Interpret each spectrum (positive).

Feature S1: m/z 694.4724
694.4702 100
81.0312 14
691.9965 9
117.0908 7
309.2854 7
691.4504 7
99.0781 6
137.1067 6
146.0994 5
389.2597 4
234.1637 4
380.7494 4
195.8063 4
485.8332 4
Low-mass fragments fit 137.1067 C8H13N2+, 117.0908 C6H13O2+. No formula scored well. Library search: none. RT = 10.1 min

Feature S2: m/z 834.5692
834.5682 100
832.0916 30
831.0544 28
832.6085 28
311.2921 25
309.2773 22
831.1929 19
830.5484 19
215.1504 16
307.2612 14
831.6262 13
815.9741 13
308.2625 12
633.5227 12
No formula scored well. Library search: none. RT = 9.5 min

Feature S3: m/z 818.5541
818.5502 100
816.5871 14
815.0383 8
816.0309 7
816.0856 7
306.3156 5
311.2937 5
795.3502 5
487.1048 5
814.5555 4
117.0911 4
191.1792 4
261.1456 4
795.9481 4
Low-mass fragments fit 117.0911 C6H13O2+. No formula scored well. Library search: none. RT = 10.5 min

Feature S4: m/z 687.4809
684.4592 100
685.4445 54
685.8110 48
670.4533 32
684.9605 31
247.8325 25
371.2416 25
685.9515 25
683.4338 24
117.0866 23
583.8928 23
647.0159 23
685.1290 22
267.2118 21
Mass differences fit NH3 to 670.4533. No formula scored well. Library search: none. RT = 9.9 min
